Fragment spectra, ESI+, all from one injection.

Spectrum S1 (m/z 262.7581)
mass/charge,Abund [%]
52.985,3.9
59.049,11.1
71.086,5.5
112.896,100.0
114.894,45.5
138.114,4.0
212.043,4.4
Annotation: Reads as inorganic or metal-containing ion. This scan alone may not settle the call. Retention time: 2.8 min. CE 35.

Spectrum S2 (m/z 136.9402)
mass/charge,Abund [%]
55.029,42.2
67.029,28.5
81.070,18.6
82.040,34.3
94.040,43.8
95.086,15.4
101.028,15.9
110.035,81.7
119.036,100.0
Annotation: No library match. No formula scored well. The spectrum may be mixed. Retention time: 3.0 min. CE 35.

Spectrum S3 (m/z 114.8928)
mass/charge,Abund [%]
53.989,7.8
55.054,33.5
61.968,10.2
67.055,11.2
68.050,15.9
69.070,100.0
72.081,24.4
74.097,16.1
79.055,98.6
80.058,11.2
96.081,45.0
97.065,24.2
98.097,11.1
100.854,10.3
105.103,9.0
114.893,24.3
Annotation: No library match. No formula scored well. The spectrum may be mixed. Retention time: 3.0 min. CE 35.

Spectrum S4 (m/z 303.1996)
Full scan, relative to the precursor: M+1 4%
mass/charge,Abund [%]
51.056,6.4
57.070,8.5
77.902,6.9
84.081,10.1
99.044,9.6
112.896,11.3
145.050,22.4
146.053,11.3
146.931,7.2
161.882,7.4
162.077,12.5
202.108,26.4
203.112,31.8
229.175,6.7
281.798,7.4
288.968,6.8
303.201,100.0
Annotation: The ion is C15H28NO5+. The selected precursor is its M+1 isotope peak. Retention time: 3.0 min. CE 35.

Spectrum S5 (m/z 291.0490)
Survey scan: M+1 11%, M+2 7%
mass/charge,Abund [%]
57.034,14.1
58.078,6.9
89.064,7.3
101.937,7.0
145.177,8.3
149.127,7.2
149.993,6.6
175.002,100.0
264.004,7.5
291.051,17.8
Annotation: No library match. Ranked ion formulas (unconfirmed): C8H12N4O6P+ 0.27. Retention time: 2.9 min. CE 35.

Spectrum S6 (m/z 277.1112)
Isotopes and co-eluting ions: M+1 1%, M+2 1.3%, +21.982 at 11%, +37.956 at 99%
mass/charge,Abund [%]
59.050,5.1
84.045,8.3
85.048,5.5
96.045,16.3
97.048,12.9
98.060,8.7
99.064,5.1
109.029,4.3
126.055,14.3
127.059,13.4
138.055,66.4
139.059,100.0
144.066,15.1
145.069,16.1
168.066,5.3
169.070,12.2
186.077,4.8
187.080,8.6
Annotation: The ion is C11H18NO7+. The selected precursor is its M+1 isotope peak. Retention time: 3.0 min. CE 35.

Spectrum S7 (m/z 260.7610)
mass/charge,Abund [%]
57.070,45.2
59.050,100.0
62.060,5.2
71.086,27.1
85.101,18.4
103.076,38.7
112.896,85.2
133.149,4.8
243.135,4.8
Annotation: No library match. No formula scored well. The spectrum may be mixed. Retention time: 2.9 min. CE 35.

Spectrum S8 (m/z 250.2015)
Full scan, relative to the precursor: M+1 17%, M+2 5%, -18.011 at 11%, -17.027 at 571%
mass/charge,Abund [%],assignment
57.034,100.0,C3H5O+
59.049,36.3,C3H7O+
81.070,7.2,C6H9+
99.081,6.0,C6H11O+
112.887,6.6,
115.076,6.5,C6H11O2+
149.977,7.1,
149.995,7.3,
150.005,8.4,
157.123,17.7,C9H17O2+ loss of C3H11NO2
Annotation: Best ion formula, uncertain: C12H28NO4+. Retention time: 2.9 min. CE 35.
Possible structures for C12H24O4 [M+NH4]+ (probability): C=CCOCC(C)OCC(C)OCC(C)O, p=0.31 | 2-[2-(2-prop-2-enoxypropoxy)propoxy]propan-1-ol, C=CCOC(C)COC(C)COC(C)CO, p=0.05 | other, p=0.64

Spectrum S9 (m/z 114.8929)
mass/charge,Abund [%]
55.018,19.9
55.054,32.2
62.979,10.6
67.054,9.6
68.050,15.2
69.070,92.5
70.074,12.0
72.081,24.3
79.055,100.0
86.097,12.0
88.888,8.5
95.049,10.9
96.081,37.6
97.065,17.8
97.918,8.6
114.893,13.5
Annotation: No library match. No formula scored well. The spectrum may be mixed. Retention time: 2.9 min. CE 35.

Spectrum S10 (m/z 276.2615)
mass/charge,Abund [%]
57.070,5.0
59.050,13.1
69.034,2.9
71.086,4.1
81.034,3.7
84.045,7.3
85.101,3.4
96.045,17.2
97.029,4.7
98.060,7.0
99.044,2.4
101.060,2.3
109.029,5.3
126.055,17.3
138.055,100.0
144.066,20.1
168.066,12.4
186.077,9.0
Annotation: The ion is C16H35O3+. The selected precursor is its M+1 isotope peak. The spectrum may be mixed. Retention time: 2.8 min. CE 35.

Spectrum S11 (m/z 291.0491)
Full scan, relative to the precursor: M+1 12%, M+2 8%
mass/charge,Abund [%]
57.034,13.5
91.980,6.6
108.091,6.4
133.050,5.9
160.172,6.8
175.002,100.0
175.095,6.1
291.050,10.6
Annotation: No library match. Ranked ion formulas (unconfirmed): C8H12N4O6P+ 0.46. Retention time: 2.8 min. CE 35.

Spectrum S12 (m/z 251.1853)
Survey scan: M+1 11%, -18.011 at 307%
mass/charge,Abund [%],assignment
57.034,17.8,C3H5O+
58.037,6.7,
59.049,100.0,C3H7O+
79.102,4.6,
82.906,3.9,
115.019,5.2,
117.092,7.9,C6H13O2+
Annotation: [M+H]+ of C12H26O5; a weak lead is Tetrapropylene glycol, CC(O)COC(C)COC(C)COC(C)CO or something close to it. Retention time: 2.9 min. CE 35.
Possible structures for C12H26O5 [M+H]+ (probability): Tetrapropylene glycol, CC(O)COC(C)COC(C)COC(C)CO, p=0.38 | CC(O)COCC(C)OC(C)COCC(C)O, p=0.07 | 1-[2-[2-(2-hydroxypropoxy)propoxy]propoxy]propan-2-ol, CC(O)COCC(C)OCC(C)OCC(C)O, p=0.06 | 3-[3-[3-(3-hydroxypropoxy)propoxy]propoxy]propan-1-ol, OCCCOCCCOCCCOCCCO, p=0.04 | other, p=0.45

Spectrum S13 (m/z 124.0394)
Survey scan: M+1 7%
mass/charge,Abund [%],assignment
58.943,4.8,
78.034,13.6,C5H4N+ loss of CH2O2
80.050,41.7,C5H6N+ loss of CO2
96.045,27.5,C5H6NO+ loss of CO
116.033,4.5,
124.040,100.0,precursor
Annotation: Tentatively nicotinic acid, O=C(O)c1cccnc1 (C6H5NO2, [M+H]+). Retention time: 2.9 min. CE 35.
Possible structures for C6H5NO2 [M+H]+ (probability): nicotinic acid, O=C(O)c1cccnc1, p=0.55 | Isonicotinic acid, O=C(O)c1ccncc1, p=0.16 | other, p=0.29

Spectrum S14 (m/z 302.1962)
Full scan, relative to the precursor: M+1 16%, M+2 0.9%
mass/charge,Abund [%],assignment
57.070,4.7,C4H9+
58.065,2.4,
62.060,1.5,
67.055,1.4,
81.070,5.1,C6H9+
84.081,9.1,C5H10N+ tetrahydropyridinium (piperidine type)
85.065,13.5,C5H9O+
86.097,1.2,
95.086,1.3,
99.045,8.0,C5H7O2+
101.024,4.4,C4H5O3+ from *C(=O)CCC(=O)O
102.092,6.8,C5H12NO+
123.117,4.0,C9H15+
145.050,42.5,C6H9O4+ from *CCOC(=O)CCC(=O)O
162.077,17.8,C6H12NO4+
202.108,77.1,C9H16NO4+
246.134,1.7,
302.197,100.0,precursor
Annotation: [M+H]+ of C15H27NO5, probably CC1(C)CC(O)CC(C)(C)N1CCOC(=O)CCC(=O)O. Retention time: 3.0 min. CE 35.
Possible structures for C15H27NO5 [M+H]+ (probability): CC1(C)CC(O)CC(C)(C)N1CCOC(=O)CCC(=O)O, p=0.72 | other, p=0.28

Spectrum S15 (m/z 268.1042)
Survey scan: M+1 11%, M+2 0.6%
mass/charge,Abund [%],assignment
136.062,100.0,C5H6N5+
268.105,5.2,precursor
Annotation: The ion is C10H14N5O4+. This scan alone may not settle the call. Retention time: 2.9 min. CE 35.
Possible structures for C10H13N5O4 [M+H]+ (probability): Adenosine, Nc1ncnc2c1ncn2C1OC(CO)C(O)C1O, p=0.31 | 2-(hydroxymethyl)-5-(2-imino-1H-purin-9-yl)oxolane-3,4-diol, N=c1nc2c(c[nH]1)ncn2C1OC(CO)C(O)C1O, p=0.06 | other, p=0.63

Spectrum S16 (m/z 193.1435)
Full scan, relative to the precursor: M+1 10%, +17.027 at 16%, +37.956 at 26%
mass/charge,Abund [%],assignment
57.034,5.6,C3H5O+
59.050,100.0,C3H7O+
158.800,4.6,
168.887,3.7,
Annotation: Ion C9H21O4+, likely [M+H]+ of C9H20O4; structure open. Retention time: 2.9 min. CE 35.
Possible structures for C9H20O4 [M+H]+ (probability): 2-[2-(2-hydroxypropoxy)propoxy]propan-1-ol, CC(O)COC(C)COC(C)CO, p=0.30 | CC(CO)OCCCOCCCO (in silico), p=0.03 | other, p=0.67

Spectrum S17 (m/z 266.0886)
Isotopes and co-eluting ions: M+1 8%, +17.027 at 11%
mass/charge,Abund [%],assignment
53.077,10.6,
85.908,10.2,
95.883,12.5,
125.942,10.7,
136.062,100.0,C5H6N5+
218.841,10.6,
266.089,18.4,precursor
Annotation: Best ion formula, uncertain: C10H12N5O4+. Retention time: 2.9 min. CE 35.
Possible structures for C10H11N5O4 [M+H]+ (probability): 5'-dehydroadenosine, Nc1ncnc2c1ncn2C1OC(C=O)C(O)C1O, p=0.44 | Adenosine dialdehyde, Nc1ncnc2c1ncn2C(C=O)OC(C=O)CO, p=0.05 | other, p=0.51

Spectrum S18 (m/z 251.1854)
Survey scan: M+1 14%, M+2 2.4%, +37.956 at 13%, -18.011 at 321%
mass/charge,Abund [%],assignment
57.034,18.3,C3H5O+
58.037,4.8,
59.050,100.0,C3H7O+
64.890,4.1,
89.125,4.4,
91.925,5.4,
114.893,5.2,
150.028,5.7,
223.749,4.2,
Annotation: Tentatively Tetrapropylene glycol, CC(O)COC(C)COC(C)COC(C)CO (C12H26O5, [M+H]+). Retention time: 2.9 min. CE 35.
Possible structures for C12H26O5 [M+H]+ (probability): Tetrapropylene glycol, CC(O)COC(C)COC(C)COC(C)CO, p=0.65 | CC(O)COC(C)COCC(C)OCC(C)O, p=0.05 | other, p=0.30

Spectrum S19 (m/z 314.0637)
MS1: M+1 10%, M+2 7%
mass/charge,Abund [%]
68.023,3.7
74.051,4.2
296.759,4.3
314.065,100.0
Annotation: The ion is C11H17KNO7+. Another ion of the same compound would help confirm this. Retention time: 2.9 min. CE 35.

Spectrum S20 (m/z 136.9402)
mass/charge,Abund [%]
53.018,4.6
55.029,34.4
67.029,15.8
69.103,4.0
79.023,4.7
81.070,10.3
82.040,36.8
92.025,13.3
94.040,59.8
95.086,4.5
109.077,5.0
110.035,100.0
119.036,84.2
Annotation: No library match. No formula scored well. The spectrum may be mixed. Retention time: 2.9 min. CE 35.

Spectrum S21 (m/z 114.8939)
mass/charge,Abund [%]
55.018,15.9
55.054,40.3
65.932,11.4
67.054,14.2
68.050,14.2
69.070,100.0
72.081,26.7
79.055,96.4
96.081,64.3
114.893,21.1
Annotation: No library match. No formula scored well. The spectrum may be mixed. Retention time: 2.9 min. CE 35.

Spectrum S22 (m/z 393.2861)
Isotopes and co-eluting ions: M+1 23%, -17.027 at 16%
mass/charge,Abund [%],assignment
57.070,6.7,C4H9+
109.090,4.7,
112.896,28.7,
140.820,3.9,
192.118,5.1,
258.280,8.2,
302.187,8.3,
376.261,100.0,C21H34N3O3+ loss of NH3
Annotation: [M+NH4]+ of C21H33N3O3; a weak lead is CC(C)(C)C(=O)Nc1cc(NC(=O)C(C)(C)C)cc(NC(=O)C(C)(C)C)c1 or something close to it. Retention time: 2.8 min. CE 35.
Possible structures for C21H33N3O3 [M+NH4]+ (probability): CC(C)(C)C(=O)Nc1cc(NC(=O)C(C)(C)C)cc(NC(=O)C(C)(C)C)c1, p=0.36 | other, p=0.64

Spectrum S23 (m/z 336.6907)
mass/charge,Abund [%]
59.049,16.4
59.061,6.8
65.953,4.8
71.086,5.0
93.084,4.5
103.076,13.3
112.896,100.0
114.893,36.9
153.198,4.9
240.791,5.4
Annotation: Reads as inorganic or metal-containing ion. Retention time: 2.8 min. CE 35.

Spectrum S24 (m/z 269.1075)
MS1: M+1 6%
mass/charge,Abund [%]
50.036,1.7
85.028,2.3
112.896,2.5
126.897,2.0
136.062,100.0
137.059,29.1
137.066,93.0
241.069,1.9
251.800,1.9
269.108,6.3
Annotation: The ion is C10H14N5O4+. The selected precursor is its M+1 isotope peak. Retention time: 2.9 min. CE 35.

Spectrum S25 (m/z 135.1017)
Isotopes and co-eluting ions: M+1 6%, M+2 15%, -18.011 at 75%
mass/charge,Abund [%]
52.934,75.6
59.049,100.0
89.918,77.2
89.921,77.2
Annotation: Ion C6H15O3+, likely [M+H]+ of C6H14O3; structure open. Some main peaks are unassigned, so the spectrum may be mixed. Retention time: 2.9 min. CE 35.

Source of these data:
Organism or sample type: Vibrio cholerae
Acquired on: Thermo Fusion Orbitrap
Method: hilic pos
Strain: N16961 background
Material: bacterial cells
Study: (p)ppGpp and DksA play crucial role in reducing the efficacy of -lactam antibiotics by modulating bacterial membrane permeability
